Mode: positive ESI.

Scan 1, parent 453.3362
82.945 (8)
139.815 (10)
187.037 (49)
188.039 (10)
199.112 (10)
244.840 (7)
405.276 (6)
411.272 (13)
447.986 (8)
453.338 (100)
Ion formula C30H45O3+; adduct and structure open. Elutes at 10.0 min.

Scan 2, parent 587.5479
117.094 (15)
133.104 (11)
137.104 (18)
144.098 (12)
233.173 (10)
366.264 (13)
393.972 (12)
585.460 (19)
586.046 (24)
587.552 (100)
No confident formula. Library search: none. Elutes at 8.9 min.

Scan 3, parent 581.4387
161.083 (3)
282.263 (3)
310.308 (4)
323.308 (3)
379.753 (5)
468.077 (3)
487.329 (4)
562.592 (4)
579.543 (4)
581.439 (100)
Best ion formula, uncertain: C32H62NaO7+. This scan alone may not settle the call. Elutes at 9.2 min.

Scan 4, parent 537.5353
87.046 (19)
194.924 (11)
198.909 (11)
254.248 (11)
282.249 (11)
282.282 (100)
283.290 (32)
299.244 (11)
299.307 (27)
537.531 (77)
Best ion formula, uncertain: C34H69N2O2+. Elutes at 9.3 min.

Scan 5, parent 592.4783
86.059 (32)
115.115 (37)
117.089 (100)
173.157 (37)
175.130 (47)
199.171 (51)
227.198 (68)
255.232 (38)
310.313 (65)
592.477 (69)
Best ion formula, uncertain: C32H66NO8+. This scan alone may not settle the call. Some main peaks are unassigned, so the spectrum may be mixed. Elutes at 8.7 min.

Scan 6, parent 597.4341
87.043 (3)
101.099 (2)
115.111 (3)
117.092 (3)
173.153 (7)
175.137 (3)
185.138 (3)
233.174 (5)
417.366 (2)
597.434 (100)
Best ion formula, uncertain: C32H62NaO8+. Another ion of the same compound would help confirm this. Elutes at 8.7 min.

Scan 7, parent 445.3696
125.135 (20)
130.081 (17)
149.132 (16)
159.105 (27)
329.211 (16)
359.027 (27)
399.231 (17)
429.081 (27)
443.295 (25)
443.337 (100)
Best ion formula, uncertain: C29H49O3+. This scan alone may not settle the call. Some main peaks are unassigned, so the spectrum may be mixed. Elutes at 9.0 min.

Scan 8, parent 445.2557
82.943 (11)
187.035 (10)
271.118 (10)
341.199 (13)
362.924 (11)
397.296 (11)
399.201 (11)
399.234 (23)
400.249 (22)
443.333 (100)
Best ion formula, uncertain: C24H38NaO6+. This scan alone may not settle the call. Elutes at 10.2 min.

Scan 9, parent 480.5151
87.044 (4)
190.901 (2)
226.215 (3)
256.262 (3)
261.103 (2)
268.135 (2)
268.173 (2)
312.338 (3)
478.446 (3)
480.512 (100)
Best ion formula, uncertain: C32H66NO+. This scan alone may not settle the call. Elutes at 9.4 min.

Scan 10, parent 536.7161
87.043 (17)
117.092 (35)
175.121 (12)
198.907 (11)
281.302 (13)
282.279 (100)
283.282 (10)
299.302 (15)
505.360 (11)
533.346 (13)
Small ions: 87.043 C4H7O2+. No confident formula. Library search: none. Elutes at 8.7 min.

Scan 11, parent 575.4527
86.060 (15)
171.141 (8)
199.169 (33) [C12H23O2+]
227.201 (100) [C14H27O2+]
228.200 (8)
255.234 (34)
256.237 (9)
334.242 (38)
352.257 (23)
573.376 (17)
Best ion formula, uncertain: C32H63O8+. This scan alone may not settle the call. Estimated probability 0.82. Elutes at 8.7 min.

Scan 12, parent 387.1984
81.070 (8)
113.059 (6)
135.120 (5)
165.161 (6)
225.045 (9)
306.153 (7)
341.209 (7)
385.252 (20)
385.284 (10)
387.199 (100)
Small ions: 81.070 C6H9+. No confident formula. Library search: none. Elutes at 9.5 min.

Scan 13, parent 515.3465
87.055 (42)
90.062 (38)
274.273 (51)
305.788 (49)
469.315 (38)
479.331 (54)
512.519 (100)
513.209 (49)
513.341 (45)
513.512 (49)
Small ions: 87.055 C3H7N2O+. No confident formula. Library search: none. Elutes at 10.0 min.

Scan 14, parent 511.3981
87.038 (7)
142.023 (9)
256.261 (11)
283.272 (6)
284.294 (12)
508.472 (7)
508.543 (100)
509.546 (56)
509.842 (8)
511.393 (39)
Best ion formula, uncertain: C28H56NaO6+. This scan alone may not settle the call. Some main peaks are unassigned, so the spectrum may be mixed. Elutes at 8.7 min.

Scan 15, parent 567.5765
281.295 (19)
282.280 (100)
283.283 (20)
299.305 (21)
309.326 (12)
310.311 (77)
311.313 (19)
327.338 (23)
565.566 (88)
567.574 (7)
Tentatively N-[2-(hexadecanoylamino)ethyl]octadecanamide, CCCCCCCCCCCCCCCCCC(=O)NCCNC(=O)CCCCCCCCCCCCCCC or a related isomer (C36H72N2O2, [M+H]+). What was isolated is the M+2 isotope of that ion. Estimated probability 0.63. Elutes at 9.1 min.

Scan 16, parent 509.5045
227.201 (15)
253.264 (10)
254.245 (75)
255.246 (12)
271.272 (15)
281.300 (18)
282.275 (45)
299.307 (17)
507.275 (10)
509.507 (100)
Ion formula C32H65N2O2+; adduct and structure open. This scan alone may not settle the call. Some main peaks are unassigned, so the spectrum may be mixed. Elutes at 9.7 min.

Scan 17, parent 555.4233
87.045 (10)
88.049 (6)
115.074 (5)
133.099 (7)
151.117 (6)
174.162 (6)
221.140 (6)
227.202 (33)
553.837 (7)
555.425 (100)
Ion formula C30H60NaO7+; adduct and structure open. This scan alone may not settle the call. Elutes at 8.6 min.

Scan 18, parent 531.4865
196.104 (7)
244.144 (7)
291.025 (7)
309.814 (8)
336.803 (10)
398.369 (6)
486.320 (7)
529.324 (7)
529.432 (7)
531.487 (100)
Ion formula C32H64N2NaO2+; adduct and structure open. Another ion of the same compound would help confirm this. Elutes at 9.7 min.

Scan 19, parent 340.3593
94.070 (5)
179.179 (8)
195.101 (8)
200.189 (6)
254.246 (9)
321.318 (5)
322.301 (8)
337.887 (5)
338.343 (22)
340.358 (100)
Best ion formula, uncertain: C22H46NO+. This scan alone may not settle the call. Elutes at 8.9 min.

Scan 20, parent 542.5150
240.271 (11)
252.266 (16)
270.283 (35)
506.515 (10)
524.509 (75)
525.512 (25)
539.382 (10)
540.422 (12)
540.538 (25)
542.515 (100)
Ion formula C33H68NO4+; adduct and structure open. Elutes at 9.4 min.

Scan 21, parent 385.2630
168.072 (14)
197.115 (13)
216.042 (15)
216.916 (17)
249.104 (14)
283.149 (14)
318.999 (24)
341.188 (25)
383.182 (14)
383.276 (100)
Best ion formula, uncertain: C27H33N2+. This scan alone may not settle the call. Some main peaks are unassigned, so the spectrum may be mixed. Elutes at 10.2 min.

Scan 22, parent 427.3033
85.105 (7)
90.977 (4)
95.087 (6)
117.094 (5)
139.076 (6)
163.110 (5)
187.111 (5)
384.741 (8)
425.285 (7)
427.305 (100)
Best ion formula, uncertain: C22H44NaO6+. This scan alone may not settle the call. Elutes at 9.5 min.

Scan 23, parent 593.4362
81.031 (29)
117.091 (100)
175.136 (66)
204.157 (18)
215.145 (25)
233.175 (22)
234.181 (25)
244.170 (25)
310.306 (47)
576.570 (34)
Best ion formula, uncertain: C30H61N2O9+. This scan alone may not settle the call. Elutes at 9.3 min.

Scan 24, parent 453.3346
97.065 (2)
98.986 (2)
123.116 (1)
187.037 (62) [C9H8NaO3+]
188.043 (8)
205.045 (7)
206.057 (1)
228.059 (1)
451.210 (1)
453.333 (100) [C28H46NaO3+ (precursor)]
Best ion formula, uncertain: C28H46NaO3+. Estimated probability 0.58. Elutes at 9.2 min.
Ranked candidates for C28H46O3 [M+Na]+: Cc1c(O)cc2c(c1C=O)OC(C)(CCCC(C)CCCC(C)CCCC(C)C)CC2 0.11; Cc1cc(O)c(C=O)c2c1OC(C)(CCCC(C)CCCC(C)CCCC(C)C)CC2 0.10; CC(=O)c1c(O)ccc2c1OC(C)(CCCC(C)CCCC(C)CCCC(C)C)CC2 0.06; CC(=O)c1cc2c(cc1O)OC(C)(CCCC(C)CCCC(C)CCCC(C)C)CC2 0.04; none of these 0.69

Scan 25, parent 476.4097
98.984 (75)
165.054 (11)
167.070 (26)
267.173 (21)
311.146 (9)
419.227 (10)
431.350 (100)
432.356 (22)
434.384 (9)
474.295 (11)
Best ion formula, uncertain: C30H54NO3+. Elutes at 9.2 min.

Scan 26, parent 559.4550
87.041 (26)
103.043 (11)
109.100 (16) [C8H13+]
124.087 (41)
203.127 (12) [C10H19O4+]
224.933 (9)
227.201 (100) [C14H27O2+]
243.122 (10) [C12H19O5+]
411.266 (12)
556.387 (10)
Best ion formula, uncertain: C32H63O7+. Estimated probability 0.72. Elutes at 9.2 min.
Ranked candidates for C32H62O7 [M+H]+: CCCCCCCCCCCC(=O)OCCOCCOCCOCCOC(=O)CCCCCCCCCCC 0.15; none of these 0.85

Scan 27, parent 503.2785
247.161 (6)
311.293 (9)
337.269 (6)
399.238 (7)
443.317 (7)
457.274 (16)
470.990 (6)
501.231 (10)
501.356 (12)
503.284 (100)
Losses from the precursor: CH2O2 to 457.274. No confident formula. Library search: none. Elutes at 9.7 min.

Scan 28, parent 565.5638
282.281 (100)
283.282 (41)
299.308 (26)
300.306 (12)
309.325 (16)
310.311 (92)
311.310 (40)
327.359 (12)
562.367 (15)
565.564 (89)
Ion formula C36H73N2O2+; adduct and structure open. This scan alone may not settle the call. Elutes at 8.8 min.

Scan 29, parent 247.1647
83.052 (11)
107.060 (5) [C6H7N2+]
124.087 (100) [C6H10N3+]
125.091 (16)
148.085 (15)
189.115 (9)
190.109 (8) [C9H12N5+ (loss of C3H7N)]
207.139 (10)
Best ion formula, uncertain: C12H19N6+. This scan alone may not settle the call. Estimated probability 0.78. Elutes at 9.5 min.

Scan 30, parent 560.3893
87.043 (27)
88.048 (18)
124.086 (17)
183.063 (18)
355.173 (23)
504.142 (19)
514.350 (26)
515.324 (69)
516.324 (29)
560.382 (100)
Small ions: 124.086 C6H10N3+, 87.043 C4H7O2+. No confident formula. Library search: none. Elutes at 9.9 min.

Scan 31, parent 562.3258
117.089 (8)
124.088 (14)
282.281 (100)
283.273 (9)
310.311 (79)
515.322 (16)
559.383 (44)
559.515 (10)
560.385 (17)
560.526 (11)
No confident formula. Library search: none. Elutes at 9.3 min.

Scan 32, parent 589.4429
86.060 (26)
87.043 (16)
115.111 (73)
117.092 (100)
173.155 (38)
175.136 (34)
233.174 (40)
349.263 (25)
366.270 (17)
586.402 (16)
Best ion formula, uncertain: C36H61O6+. This scan alone may not settle the call. Elutes at 8.7 min.

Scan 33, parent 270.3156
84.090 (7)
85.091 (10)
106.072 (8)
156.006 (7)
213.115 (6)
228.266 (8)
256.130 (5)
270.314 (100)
Ion formula C18H40N+; adduct and structure open. Elutes at 9.6 min.

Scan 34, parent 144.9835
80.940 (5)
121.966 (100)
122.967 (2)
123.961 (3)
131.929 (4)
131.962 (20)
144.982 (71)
Reads as inorganic or metal-containing ion. Estimated probability 0.80. Elutes at 9.9 min.

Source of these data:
Species: Homo sapiens
Mass spectrometer: maXis
Study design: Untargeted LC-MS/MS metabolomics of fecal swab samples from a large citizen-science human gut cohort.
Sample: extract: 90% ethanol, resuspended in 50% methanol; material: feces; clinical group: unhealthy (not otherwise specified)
Study: AmericanGut3K dataset
Tags: Fecal
